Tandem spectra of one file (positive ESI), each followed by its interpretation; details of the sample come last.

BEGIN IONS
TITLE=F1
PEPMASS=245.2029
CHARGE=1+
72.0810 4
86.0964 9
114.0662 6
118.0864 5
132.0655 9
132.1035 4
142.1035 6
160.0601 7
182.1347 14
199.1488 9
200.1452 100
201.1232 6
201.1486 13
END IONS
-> Mass differences fit C2H7N to 200.1452. Low-mass fragments fit 86.0964 C5H12N+. Elutes at 0.5 min.

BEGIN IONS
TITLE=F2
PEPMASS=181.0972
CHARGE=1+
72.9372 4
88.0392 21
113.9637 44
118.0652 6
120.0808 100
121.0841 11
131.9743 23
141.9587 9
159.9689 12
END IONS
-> Best ion formula, uncertain: C9H13N2O2+. Elutes at 1.2 min.

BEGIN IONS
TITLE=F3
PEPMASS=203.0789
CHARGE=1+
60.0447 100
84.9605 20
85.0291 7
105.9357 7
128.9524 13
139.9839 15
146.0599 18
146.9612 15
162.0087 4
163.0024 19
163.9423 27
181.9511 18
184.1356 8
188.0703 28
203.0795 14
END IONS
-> Low-mass fragments fit 85.0291 C4H5O2+, 60.0447 C2H6NO+. Elutes at 1.2 min.

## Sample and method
Source: Homo sapiens
Instrument: Q Exactive
Preparation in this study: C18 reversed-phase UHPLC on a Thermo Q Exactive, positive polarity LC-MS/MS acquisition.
Run details: method: C18 RP-UHPLC, positive mode, Q Exactive; material: blood plasma
Data set: ONR HumanStudy
Tags: Sleep
